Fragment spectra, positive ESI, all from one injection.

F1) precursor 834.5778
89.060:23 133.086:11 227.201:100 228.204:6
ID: [M+NH4]+ of C40H80O16; probably CCCCCCCCCCCC(=O)OCCOCCOCCOCCOCCOCCOCCOCCOCCOCCOCCOCCOCCOCCO or a near isomer. Likely class: Fatty Acyls. Elutes at 6.6 min.
Fragment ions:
- 227.201 C14H27O2+
- 133.086 C6H13O3+
- 89.060 C4H9O2+
Structure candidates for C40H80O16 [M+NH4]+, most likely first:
- CCCCCCCCCCCC(=O)OCCOCCOCCOCCOCCOCCOCCOCCOCCOCCOCCOCCOCCOCCO, p=75%
- not listed, p=25%

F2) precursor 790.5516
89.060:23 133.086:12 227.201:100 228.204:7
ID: [M+NH4]+ of C38H76O15; probably CCCCCCCCCCCC(=O)OCCOCCOCCOCCOCCOCCOCCOCCOCCOCCOCCOCCOCCO or a near isomer. Likely class: Fatty Acyls. Elutes at 6.7 min.
Fragment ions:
- 227.201 C14H27O2+
- 133.086 C6H13O3+
- 89.060 C4H9O2+
Structure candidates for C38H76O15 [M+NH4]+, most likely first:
- CCCCCCCCCCCC(=O)OCCOCCOCCOCCOCCOCCOCCOCCOCCOCCOCCOCCOCCO, p=73%
- not listed, p=27%

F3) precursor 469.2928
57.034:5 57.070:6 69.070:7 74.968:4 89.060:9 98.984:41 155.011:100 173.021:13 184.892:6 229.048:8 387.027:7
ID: A weak lead: LPG O-16:1, C22H45O8P, [M+H]+. Elutes at 6.7 min.
Fragment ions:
- 229.048 C6H14O7P+
- 173.021 C3H10O6P+
- 155.011 C3H8O5P+
- 98.984 H4O4P+
- 89.060 C4H9O2+
- 69.070 C5H9+
- 57.070 C4H9+
- 57.034 C3H5O+

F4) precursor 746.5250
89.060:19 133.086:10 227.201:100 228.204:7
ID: [M+NH4]+ of C36H72O14; probably CCCCCCCCCCCC(=O)OCCOCCOCCOCCOCCOCCOCCOCCOCCOCCOCCOCCO or a near isomer. Elutes at 6.7 min.
Fragment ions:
- 227.201 C14H27O2+
- 133.086 C6H13O3+
- 89.060 C4H9O2+
Structure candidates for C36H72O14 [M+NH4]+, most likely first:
- CCCCCCCCCCCC(=O)OCCOCCOCCOCCOCCOCCOCCOCCOCCOCCOCCOCCO, p=71%
- not listed, p=29%

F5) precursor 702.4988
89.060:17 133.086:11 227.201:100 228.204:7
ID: [M+NH4]+ of C34H68O13; probably CCCCCCCCCCCC(=O)OCCOCCOCCOCCOCCOCCOCCOCCOCCOCCOCCO or a near isomer. Likely class: Fatty Acyls. Elutes at 6.7 min.
Fragment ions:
- 227.201 C14H27O2+
- 133.086 C6H13O3+
- 89.060 C4H9O2+
Structure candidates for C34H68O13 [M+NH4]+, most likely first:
- CCCCCCCCCCCC(=O)OCCOCCOCCOCCOCCOCCOCCOCCOCCOCCOCCO, p=76%
- not listed, p=24%

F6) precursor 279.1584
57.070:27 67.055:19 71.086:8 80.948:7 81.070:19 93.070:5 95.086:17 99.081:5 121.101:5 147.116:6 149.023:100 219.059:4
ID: Tentatively Dibutyl phthalate, CCCCOC(=O)c1ccccc1C(=O)OCCCC or a related isomer (C16H22O4, [M+H]+). Likely class: Benzene and substituted derivatives. Elutes at 6.7 min.
Fragment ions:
- 149.023 C8H5O3+
- 147.116 C11H15+
- 121.101 C9H13+
- 99.081 C6H11O+
- 95.086 C7H11+
- 93.070 C7H9+
- 81.070 C6H9+
- 71.086 C5H11+
- 67.055 C5H7+
- 57.070 C4H9+
Structure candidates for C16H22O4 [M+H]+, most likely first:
- Dibutyl phthalate, CCCCOC(=O)c1ccccc1C(=O)OCCCC, p=64%
- Diisobutyl phthalate, CC(C)COC(=O)c1ccccc1C(=O)OCC(C)C, p=6%
- not listed, p=30%

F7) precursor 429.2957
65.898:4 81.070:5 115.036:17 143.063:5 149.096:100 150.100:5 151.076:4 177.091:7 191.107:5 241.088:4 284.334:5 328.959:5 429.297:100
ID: Best ion formula, uncertain: C25H42NaO4+. Elutes at 6.7 min.
Fragment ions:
- 429.297 precursor
- 191.107 C12H15O2+
- 177.091 C11H13O2+
- 151.076 C9H11O2+
- 149.096 C10H13O+
- 115.036 C3H8NaO3+
- 81.070 C6H9+

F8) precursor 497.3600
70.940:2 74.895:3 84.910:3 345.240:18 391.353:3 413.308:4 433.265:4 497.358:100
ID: Best ion formula, uncertain: C30H50NaO4+. Elutes at 6.8 min.

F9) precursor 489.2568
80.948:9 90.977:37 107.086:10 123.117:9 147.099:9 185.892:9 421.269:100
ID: Low-mass fragments fit 123.117 C9H15+, 107.086 C8H11+. Elutes at 6.8 min.

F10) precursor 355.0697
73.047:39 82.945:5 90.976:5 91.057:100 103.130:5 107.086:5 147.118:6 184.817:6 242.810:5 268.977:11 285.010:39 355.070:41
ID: Likely siloxane background ion. Elutes at 6.8 min.

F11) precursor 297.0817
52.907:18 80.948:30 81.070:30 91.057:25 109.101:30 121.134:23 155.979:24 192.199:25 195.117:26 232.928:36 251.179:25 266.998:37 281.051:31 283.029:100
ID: Likely metal adduct ion. This scan alone may not settle the call. Elutes at 6.8 min.

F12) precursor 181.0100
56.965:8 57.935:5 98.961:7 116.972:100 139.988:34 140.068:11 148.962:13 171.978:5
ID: Likely inorganic or metal-containing ion. Elutes at 6.8 min.

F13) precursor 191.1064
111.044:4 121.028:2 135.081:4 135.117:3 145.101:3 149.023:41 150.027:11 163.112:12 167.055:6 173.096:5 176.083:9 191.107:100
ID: The ion is C12H15O2+. This scan alone may not settle the call. Elutes at 6.8 min.

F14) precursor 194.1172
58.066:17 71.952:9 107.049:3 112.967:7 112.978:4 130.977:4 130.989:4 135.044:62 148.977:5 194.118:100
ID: C11H16NO2+; most likely C11H16NO2 as [M]+. No structure assigned. Elutes at 6.8 min.
Fragment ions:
- 194.118 precursor
- 135.044 C8H7O2+
- 107.049 C7H7O+
- 58.066 C3H8N+
Structure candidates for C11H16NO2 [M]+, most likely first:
- (4-carboxyphenyl)methyl-trimethylazanium, C[N+](C)(C)Cc1ccc(C(=O)O)cc1, p=48%
- (3-carboxyphenyl)methyl-trimethylazanium, C[N+](C)(C)Cc1cccc(C(=O)O)c1, p=3%
- not listed, p=49%

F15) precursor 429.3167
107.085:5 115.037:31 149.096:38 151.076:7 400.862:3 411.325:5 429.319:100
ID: Best ion formula, uncertain: C22H46NaO6+. This scan alone may not settle the call. Elutes at 6.8 min.
Fragment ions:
- 429.319 precursor
- 151.076 C9H11O2+
- 149.096 C10H13O+
- 115.037 C3H8NaO3+
- 107.085 C8H11+

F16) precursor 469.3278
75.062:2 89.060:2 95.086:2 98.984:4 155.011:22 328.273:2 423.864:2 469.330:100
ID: Best ion formula, uncertain: C28H46NaO4+. This ion alone may not settle the call. Elutes at 6.8 min.
Fragment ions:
- 469.330 precursor
- 95.086 C7H11+

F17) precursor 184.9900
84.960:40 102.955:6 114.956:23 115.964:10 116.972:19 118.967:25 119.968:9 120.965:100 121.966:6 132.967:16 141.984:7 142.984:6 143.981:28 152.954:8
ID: Likely inorganic or metal-containing ion. Elutes at 6.9 min.

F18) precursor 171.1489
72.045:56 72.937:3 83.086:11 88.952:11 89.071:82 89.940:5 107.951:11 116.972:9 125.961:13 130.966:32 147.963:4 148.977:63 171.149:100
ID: [M+H]+ of C9H18N2O; best candidate, uncertain: 3-Cyclohexyl-1,1-dimethylurea, CN(C)C(=O)NC1CCCCC1. Elutes at 7.0 min.
Fragment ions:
- 171.149 precursor
- 89.071 C3H9N2O+
- 83.086 C6H11+
- 72.045 C3H6NO+
Structure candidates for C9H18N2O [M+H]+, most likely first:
- 3-Cyclohexyl-1,1-dimethylurea, CN(C)C(=O)NC1CCCCC1, p=59%
- not listed, p=41%

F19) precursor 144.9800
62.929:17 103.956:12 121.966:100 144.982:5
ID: Likely inorganic or metal-containing ion. Elutes at 7.0 min.

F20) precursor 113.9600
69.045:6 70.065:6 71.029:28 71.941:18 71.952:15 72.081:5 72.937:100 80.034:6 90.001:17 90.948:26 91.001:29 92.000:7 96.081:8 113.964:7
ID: Unknown. Elutes at 7.0 min.

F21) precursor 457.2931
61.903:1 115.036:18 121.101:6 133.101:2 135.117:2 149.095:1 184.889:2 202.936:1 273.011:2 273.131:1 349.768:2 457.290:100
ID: Low-mass fragments fit 135.117 C10H15+, 133.101 C10H13+, 121.101 C9H13+. Elutes at 7.0 min.

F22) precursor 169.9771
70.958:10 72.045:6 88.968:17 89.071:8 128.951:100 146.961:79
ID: Likely inorganic or metal-containing ion. Elutes at 7.0 min.

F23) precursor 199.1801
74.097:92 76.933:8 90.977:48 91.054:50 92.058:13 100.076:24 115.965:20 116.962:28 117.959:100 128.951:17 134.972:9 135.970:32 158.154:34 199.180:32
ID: Best ion formula, uncertain: C11H23N2O+. This scan alone may not settle the call. Some main peaks are unassigned, so the spectrum may be mixed. Elutes at 7.1 min.

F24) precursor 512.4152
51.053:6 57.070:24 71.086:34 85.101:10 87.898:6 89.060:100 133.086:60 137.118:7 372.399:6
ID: [M+NH4]+ of C26H54O8; probably Dodecylheptaglycol, CCCCCCCCCCCCOCCOCCOCCOCCOCCOCCOCCO or a near isomer. Elutes at 7.1 min.
Fragment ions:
- 133.086 C6H13O3+
- 89.060 C4H9O2+
- 85.101 C6H13+
- 71.086 C5H11+
- 57.070 C4H9+
Structure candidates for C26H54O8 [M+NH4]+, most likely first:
- Dodecylheptaglycol, CCCCCCCCCCCCOCCOCCOCCOCCOCCOCCOCCO, p=72%
- not listed, p=28%

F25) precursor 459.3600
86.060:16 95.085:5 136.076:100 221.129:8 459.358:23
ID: Low-mass fragments fit 136.076 C8H10NO+, 86.060 C4H8NO+. Tentative formulas, best first: C25H51N2O3S+ 0.15. Elutes at 7.1 min.

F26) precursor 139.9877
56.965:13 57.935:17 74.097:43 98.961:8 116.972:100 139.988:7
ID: Likely inorganic or metal-containing ion. Elutes at 7.1 min.

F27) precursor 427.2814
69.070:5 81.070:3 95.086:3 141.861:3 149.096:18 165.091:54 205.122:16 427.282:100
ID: Tentative formulas, best first: C20H44O7P+ 0.62; C25H40NaO4+ 0.14; C22H39N2O6+ 0.12. If right, neutral C20H43O7P, [M+H]+. Under C20H44O7P+: fragment formulas: 205.122 C13H17O2+, 165.091 C10H13O2+, 149.096 C10H13O+, 95.086 C7H11+, 81.070 C6H9+, 69.070 C5H9+. Elutes at 7.1 min.

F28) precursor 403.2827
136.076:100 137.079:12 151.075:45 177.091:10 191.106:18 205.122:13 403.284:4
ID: The ion is C25H39O4+. This scan alone may not settle the call. Some main peaks are unassigned, so the spectrum may be mixed. Elutes at 7.1 min.

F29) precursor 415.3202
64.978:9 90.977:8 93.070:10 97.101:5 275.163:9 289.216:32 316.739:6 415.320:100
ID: The ion is C27H43O3+. This scan alone may not settle the call. Elutes at 7.2 min.
Fragment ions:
- 415.320 precursor
- 289.216 C19H29O2+
- 275.163 C17H23O3+
- 97.101 C7H13+
- 93.070 C7H9+
Structure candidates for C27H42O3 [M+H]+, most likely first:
- CCCCCCC(C)(C)c1cc2c(c3c1CCCO3)C1CC(O)CCC1C(C)(C)O2, p=6%
- CCCCCCC(C)(C)c1cc(OC(C)C)c2c(c1)OC(C)(C)C1CCC(=O)CC21, p=5%
- C=C(CCC(C)C1CCC2=C3OC(=O)C4CC(O)CCC4(C)C3CCC21C)C(C)C, p=5%
- not listed, p=84%

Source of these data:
Organism: Rattus norvegicus
Instrument: Q Exactive
Preparation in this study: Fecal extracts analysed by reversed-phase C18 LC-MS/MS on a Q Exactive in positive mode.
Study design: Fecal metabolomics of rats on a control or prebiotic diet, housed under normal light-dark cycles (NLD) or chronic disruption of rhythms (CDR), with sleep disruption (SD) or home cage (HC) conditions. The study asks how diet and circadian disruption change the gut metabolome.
Treatment: control diet
Material: feces
Setting: chronic disruption of rhythms
Data set: ONR Primary - Rat - fecal
